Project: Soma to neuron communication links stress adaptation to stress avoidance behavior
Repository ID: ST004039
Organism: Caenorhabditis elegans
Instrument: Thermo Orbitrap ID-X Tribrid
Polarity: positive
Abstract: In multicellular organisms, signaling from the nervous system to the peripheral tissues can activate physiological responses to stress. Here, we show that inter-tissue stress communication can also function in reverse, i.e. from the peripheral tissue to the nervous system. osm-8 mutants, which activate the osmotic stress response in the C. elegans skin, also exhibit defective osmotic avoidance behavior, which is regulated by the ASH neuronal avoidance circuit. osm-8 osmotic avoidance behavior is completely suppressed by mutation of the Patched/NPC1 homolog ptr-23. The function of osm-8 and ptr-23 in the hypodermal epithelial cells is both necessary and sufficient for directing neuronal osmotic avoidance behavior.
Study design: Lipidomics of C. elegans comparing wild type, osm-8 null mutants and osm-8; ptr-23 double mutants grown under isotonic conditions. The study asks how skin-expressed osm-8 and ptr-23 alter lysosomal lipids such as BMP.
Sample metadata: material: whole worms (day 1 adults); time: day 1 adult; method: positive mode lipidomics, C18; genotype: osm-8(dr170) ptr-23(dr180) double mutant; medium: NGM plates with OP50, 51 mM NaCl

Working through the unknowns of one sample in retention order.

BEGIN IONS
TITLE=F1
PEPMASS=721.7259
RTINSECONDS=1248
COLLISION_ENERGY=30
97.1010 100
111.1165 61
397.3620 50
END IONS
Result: Ion C47H94NO3+, likely [M+NH4]+ of C47H90O3; structure open. What was isolated is the M+1 isotope of that ion.

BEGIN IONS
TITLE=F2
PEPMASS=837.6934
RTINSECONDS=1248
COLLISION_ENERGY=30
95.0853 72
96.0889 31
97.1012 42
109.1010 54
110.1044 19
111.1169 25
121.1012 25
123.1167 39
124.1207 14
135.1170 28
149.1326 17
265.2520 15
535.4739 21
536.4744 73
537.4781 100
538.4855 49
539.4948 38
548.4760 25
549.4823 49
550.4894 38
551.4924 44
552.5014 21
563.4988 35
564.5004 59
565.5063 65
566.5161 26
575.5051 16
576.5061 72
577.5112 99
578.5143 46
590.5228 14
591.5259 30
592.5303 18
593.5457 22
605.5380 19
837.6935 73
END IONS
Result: Composition C52H94NaO6+; not identified further. The spectrum may be mixed.

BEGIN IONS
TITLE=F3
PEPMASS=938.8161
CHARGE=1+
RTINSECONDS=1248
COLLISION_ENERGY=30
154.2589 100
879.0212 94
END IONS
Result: Tentative composition C60H108NO6+. This scan alone may not settle the call. Some main peaks are unassigned, so the spectrum may be mixed.

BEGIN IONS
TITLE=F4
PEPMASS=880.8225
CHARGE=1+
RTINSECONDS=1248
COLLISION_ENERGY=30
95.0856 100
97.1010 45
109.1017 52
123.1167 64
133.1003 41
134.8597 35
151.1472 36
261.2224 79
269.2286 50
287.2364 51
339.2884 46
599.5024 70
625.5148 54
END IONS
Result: Tentative composition C55H108NO6+.

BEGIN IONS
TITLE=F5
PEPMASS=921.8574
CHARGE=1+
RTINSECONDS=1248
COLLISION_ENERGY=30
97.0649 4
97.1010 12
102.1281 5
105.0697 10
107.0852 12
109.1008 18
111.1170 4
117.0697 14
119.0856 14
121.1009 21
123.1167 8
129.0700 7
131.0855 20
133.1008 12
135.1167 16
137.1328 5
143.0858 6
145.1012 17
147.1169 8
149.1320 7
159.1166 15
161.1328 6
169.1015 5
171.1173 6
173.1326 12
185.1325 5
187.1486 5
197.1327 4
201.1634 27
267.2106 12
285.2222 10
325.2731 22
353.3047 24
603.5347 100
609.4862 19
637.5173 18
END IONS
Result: Small ions: 173.1326 C13H17+, 159.1166 C12H15+, 149.1320 C11H17+, 147.1169 C11H15+, 145.1012 C11H13+, 135.1167 C10H15+, 133.1008 C10H13+, 131.0855 C10H11+, 129.0700 C10H9+, 123.1167 C9H15+, 121.1009 C9H13+, 119.0856 C9H11+, 117.0697 C9H9+, 109.1008 C8H13+, 107.0852 C8H11+, 105.0697 C8H9+, 97.1010 C7H13+.

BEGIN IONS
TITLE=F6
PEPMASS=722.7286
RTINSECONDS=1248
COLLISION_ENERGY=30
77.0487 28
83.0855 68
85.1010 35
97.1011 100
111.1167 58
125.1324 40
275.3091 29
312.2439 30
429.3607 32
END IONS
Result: Tentative composition C47H94NO3+. What was isolated is the M+2 isotope of that ion.

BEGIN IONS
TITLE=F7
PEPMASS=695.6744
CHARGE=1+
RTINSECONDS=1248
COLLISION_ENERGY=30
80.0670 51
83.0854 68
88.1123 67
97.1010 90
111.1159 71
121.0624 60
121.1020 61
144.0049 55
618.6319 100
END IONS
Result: Tentative composition C44H88NO4+. What was isolated is the M+1 isotope of that ion.

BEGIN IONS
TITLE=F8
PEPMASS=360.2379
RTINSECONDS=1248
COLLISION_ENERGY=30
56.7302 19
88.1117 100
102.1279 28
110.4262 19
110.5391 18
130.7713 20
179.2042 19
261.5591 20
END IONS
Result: Tentative composition C18H34NO6+.
Annotated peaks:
  102.1279 C6H16N+
  88.1117 C5H14N+
